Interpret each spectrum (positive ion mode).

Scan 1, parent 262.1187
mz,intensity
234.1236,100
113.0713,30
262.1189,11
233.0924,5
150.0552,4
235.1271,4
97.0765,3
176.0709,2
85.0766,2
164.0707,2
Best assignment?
Precursor loses CO to 234.1236. C13H16N3O3+; most likely C13H15N3O3 as [M+H]+. No structure assigned. Observed at 576 s.

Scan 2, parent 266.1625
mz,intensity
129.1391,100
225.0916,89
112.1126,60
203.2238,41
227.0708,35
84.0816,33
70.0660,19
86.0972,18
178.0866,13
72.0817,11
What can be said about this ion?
Low-mass fragments fit 129.1391 C7H17N2+, 112.1126 C7H14N+, 86.0972 C5H12N+, 84.0816 C5H10N+, 70.0660 C4H8N+. Formula: undetermined. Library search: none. Observed at 577 s.

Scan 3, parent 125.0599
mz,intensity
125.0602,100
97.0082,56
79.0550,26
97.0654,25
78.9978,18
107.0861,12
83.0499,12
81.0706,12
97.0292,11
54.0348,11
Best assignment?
Precursor loses CO to 97.0654, C2H2O to 83.0499, CO2 to 81.0706, CH2O2 to 79.0550. The ion is C7H9O2+. Confidence 1.00. Observed at 578 s.

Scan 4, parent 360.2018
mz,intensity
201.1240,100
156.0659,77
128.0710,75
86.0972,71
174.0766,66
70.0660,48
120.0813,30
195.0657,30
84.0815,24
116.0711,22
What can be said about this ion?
C17H30NO7+; most likely C17H29NO7 as [M+H]+. No structure assigned. This scan alone may not settle the call. Confidence 0.80. Observed at 583 s.

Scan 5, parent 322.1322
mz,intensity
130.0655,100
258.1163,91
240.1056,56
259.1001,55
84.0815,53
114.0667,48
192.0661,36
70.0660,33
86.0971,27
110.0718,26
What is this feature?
Precursor loses CH2O2 + H2O to 258.1163. C13H24NO6S+; most likely C13H23NO6S as [M+H]+. No structure assigned. This scan alone may not settle the call. Confidence 0.79. Observed at 586 s.

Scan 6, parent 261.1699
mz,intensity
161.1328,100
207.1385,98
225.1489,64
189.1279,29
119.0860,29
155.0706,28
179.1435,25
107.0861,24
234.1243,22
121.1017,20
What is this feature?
Precursor loses 2 H2O to 225.1489, 3 H2O to 207.1385. Formula: undetermined. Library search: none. Observed at 586 s.

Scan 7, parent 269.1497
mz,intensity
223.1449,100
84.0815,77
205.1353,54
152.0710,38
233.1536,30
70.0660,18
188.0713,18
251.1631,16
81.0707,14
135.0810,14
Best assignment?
Precursor loses CH2O2 to 223.1449, CH2O2 + H2O to 205.1353. C13H21N2O4+; most likely C13H20N2O4 as [M+H]+. No structure assigned. Likely class: Carboxylic acids and derivatives. Confidence 0.83. Observed at 587 s.

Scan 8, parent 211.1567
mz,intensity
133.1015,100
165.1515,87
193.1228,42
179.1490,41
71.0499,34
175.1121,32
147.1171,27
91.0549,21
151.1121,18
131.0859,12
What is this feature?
Precursor loses CH2O2 to 165.1515. Formula: undetermined. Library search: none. Observed at 587 s.

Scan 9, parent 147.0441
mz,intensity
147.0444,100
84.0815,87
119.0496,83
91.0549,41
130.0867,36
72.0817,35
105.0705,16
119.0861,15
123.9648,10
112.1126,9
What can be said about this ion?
Precursor loses CO to 119.0496. Low-mass fragments fit 91.0549 C7H7+, 84.0815 C5H10N+, 72.0817 C4H10N+. Formula: undetermined. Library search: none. Observed at 588 s.

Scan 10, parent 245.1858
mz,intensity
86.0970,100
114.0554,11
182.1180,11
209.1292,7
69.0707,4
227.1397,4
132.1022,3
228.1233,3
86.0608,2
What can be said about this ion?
Likely Leucylleucine, CC(C)CC(N)C(=O)NC(CC(C)C)C(=O)O or a close isomer (C12H24N2O3, [M+H]+). Likely class: Carboxylic acids and derivatives. Confidence 0.72. Observed at 593 s.
Ranked candidates for C12H24N2O3 [M+H]+: 0.11 Leucylleucine, CC(C)CC(N)C(=O)NC(CC(C)C)C(=O)O; 0.05 Isoleucylisoleucine, CCC(C)C(N)C(=O)NC(C(=O)O)C(C)CC; 0.04 H-Leu-Ile-OH, CCC(C)C(NC(=O)C(N)CC(C)C)C(=O)O; 0.80 other

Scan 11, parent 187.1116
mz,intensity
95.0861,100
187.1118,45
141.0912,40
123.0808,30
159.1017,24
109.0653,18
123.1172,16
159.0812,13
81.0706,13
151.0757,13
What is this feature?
Precursor loses C2H4 to 159.0812, C6H6 to 109.0653. C13H15O+; most likely C13H14O as [M+H]+. No structure assigned. Confidence 0.74. Observed at 594 s.

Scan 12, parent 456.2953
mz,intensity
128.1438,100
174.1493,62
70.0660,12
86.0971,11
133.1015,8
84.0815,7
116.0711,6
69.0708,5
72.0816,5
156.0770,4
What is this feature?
Best ion formula, uncertain: C24H42NO7+. Confidence 0.59. Observed at 595 s.

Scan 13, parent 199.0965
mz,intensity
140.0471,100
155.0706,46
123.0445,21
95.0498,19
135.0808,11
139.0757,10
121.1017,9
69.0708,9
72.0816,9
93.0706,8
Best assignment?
Precursor loses CH2O2 + H2O to 135.0808. C10H15O4+; most likely C10H14O4 as [M+H]+. No structure assigned. This scan alone may not settle the call. Confidence 0.83. Observed at 605 s.

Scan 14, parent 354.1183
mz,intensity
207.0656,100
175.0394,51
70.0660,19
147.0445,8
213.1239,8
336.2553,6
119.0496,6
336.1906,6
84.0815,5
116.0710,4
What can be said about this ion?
Low-mass fragments fit 84.0815 C5H10N+, 70.0660 C4H8N+. Tentative formulas, best first: C16H20NO8+ 0.69. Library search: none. Observed at 607 s.

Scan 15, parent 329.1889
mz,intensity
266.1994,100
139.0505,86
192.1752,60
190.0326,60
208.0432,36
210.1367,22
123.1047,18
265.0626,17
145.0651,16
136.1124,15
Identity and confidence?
Low-mass fragments fit 139.0505 C6H7N2O2+, 136.1124 C9H14N+. Tentative formulas, best first: C16H29N2O3S+ 0.65. Top candidate: [M+H]+ of C16H28N2O3S. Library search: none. Observed at 609 s.

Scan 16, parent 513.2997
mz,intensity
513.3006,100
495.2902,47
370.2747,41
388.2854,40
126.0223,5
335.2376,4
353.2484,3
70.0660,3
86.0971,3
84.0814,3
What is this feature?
Precursor loses H2O to 495.2902. C26H45N2O6S+; most likely C26H44N2O6S as [M+H]+. No structure assigned. Confidence 0.77. Observed at 615 s.

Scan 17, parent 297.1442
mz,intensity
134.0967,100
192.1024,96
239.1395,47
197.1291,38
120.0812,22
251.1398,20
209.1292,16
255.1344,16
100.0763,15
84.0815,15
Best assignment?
Precursor loses C2H2O to 255.1344, CH2O2 to 251.1398. Best ion formula, uncertain: C14H21N2O5+. This scan alone may not settle the call. Confidence 0.84. Observed at 618 s.

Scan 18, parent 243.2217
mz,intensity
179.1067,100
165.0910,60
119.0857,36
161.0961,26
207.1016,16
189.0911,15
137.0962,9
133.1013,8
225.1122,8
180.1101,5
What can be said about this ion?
Formula: undetermined. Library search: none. Observed at 623 s.

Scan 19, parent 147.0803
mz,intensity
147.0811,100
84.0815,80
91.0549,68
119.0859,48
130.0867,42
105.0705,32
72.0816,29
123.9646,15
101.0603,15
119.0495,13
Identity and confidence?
Precursor loses CO to 119.0859, C2H4 to 119.0495, C2H2O to 105.0705. Low-mass fragments fit 119.0859 C9H11+, 105.0705 C8H9+, 91.0549 C7H7+, 84.0815 C5H10N+, 72.0816 C4H10N+. Formula: undetermined. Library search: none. Observed at 623 s.

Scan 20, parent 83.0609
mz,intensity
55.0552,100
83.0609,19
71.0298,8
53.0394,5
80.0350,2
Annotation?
C4H7N2+; most likely C4H6N2 as [M+H]+. No structure assigned. Observed at 626 s.

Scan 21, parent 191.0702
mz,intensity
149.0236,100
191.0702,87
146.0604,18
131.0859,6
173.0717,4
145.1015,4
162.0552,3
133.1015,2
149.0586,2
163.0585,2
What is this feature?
Precursor loses C3H6 to 149.0236. Best ion formula, uncertain: C11H11O3+. This scan alone may not settle the call. Confidence 0.75. Observed at 626 s.

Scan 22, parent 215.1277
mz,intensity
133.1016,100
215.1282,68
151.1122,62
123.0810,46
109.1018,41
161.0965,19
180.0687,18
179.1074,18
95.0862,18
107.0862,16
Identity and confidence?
Precursor loses 2 H2O to 179.1074, 3 H2O to 161.0965, CH2O2 + H2O to 151.1122. Tentatively the lipid FA 11:2;O2 (C11H18O4, [M+H]+). Confidence 0.59. Observed at 627 s.

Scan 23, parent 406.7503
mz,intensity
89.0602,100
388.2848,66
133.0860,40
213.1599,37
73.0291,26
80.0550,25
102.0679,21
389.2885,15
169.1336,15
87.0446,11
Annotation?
Low-mass fragments fit 89.0602 C4H9O2+, 87.0446 C4H7O2+, 73.0291 C3H5O2+. Formula: undetermined. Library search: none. Observed at 628 s.

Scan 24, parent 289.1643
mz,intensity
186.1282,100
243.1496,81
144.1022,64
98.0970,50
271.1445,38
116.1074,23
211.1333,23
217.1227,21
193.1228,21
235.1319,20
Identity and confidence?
The ion is C14H25O6+. This scan alone may not settle the call. Some main peaks are unassigned, so the spectrum may be mixed. Observed at 629 s.

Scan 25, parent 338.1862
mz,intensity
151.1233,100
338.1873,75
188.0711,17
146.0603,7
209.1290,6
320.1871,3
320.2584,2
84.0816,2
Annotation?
Low-mass fragments fit 151.1233 C9H15N2+. Tentative formulas, best first: C20H24N3O2+ 0.53. Top candidate: [M+H]+ of C20H23N3O2. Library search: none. Observed at 630 s.

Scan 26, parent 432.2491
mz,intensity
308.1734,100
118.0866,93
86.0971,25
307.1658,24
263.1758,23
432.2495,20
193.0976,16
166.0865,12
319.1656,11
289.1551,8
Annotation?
Low-mass fragments fit 118.0866 C5H12NO2+, 86.0971 C5H12N+. Tentative formulas, best first: C23H34N3O5+ 0.75. Top candidate: [M+H]+ of C23H33N3O5. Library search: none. Observed at 633 s.

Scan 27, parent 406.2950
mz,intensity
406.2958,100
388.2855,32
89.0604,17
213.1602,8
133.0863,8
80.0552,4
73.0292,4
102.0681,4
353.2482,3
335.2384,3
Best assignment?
Precursor loses H2O to 388.2855. Best ion formula, uncertain: C24H40NO4+. This scan alone may not settle the call. Confidence 0.73. Observed at 634 s.

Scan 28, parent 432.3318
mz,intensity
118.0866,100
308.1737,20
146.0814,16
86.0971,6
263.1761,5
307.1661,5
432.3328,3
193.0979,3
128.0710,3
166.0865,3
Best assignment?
Low-mass fragments fit 146.0814 C6H12NO3+, 118.0866 C5H12NO2+, 86.0971 C5H12N+. Tentative formulas, best first: C23H46NO6+ 0.59. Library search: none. Observed at 635 s.

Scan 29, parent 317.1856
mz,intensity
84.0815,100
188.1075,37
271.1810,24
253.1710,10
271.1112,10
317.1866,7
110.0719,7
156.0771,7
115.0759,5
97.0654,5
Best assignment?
Precursor loses CH2O2 to 271.1810, CH2O2 + H2O to 253.1710. Low-mass fragments fit 115.0759 C6H11O2+, 97.0654 C6H9O+, 84.0815 C5H10N+. Tentative formulas, best first: C18H25N2O3+ 0.81. Top candidate: [M+H]+ of C18H24N2O3. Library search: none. Observed at 636 s.

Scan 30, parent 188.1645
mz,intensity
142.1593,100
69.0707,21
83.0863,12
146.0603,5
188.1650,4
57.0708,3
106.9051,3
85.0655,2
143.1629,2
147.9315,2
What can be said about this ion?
Precursor loses CH2O2 to 142.1593. [M+H]+ of C10H21NO2; a weak lead is 2-Aminodecanoic acid, CCCCCCCCC(N)C(=O)O or something close to it. Likely class: Carboxylic acids and derivatives. Confidence 0.52. Observed at 640 s.
Ranked candidates for C10H21NO2 [M+H]+: 0.39 2-Aminodecanoic acid, CCCCCCCCC(N)C(=O)O; 0.03 2-amino-8-methylnonanoic acid, CC(C)CCCCCC(N)C(=O)O; 0.58 other

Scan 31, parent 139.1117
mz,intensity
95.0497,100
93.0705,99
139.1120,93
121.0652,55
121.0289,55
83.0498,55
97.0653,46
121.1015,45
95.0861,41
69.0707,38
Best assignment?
Precursor loses H2O to 121.1015, C3H6 to 97.0653, C2H6O to 93.0705, C4H8 to 83.0498. C9H15O+; most likely C9H14O as [M+H]+. No structure assigned. Confidence 0.83. Observed at 642 s.

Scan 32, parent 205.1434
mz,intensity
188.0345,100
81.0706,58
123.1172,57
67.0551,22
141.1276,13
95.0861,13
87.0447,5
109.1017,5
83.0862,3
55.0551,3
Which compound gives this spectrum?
Precursor loses CH2O2 + H2O to 141.1276. C10H21O4+; most likely C10H20O4 as [M+H]+. No structure assigned. Confidence 0.98. Observed at 644 s.
Ranked candidates for C10H20O4 [M+H]+: 0.15 2,10-dihydroxydecanoic acid, O=C(O)C(O)CCCCCCCCO; 0.85 other

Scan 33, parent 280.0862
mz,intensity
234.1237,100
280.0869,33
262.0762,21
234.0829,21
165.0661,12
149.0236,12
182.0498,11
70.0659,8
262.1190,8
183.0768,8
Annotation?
Precursor loses H2O to 262.0762. Best ion formula, uncertain: C11H14N5O2S+. This scan alone may not settle the call. Observed at 648 s.

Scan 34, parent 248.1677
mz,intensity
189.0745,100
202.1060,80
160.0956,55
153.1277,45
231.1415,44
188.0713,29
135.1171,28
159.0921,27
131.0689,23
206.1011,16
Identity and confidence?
Precursor loses NH3 to 231.1415. Best ion formula, uncertain: C12H26NO2S+. This scan alone may not settle the call. Some main peaks are unassigned, so the spectrum may be mixed. Observed at 657 s.

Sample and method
Sample origin: Mus musculus
Instrument: Q-Exactive
Study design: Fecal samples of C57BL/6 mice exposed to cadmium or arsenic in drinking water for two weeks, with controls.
Sample metadata: material: feces; medium: drinking water; time: 2 weeks exposure; strain: C57BL/6; method: nanoLC Q-Exactive positive DDA
Title: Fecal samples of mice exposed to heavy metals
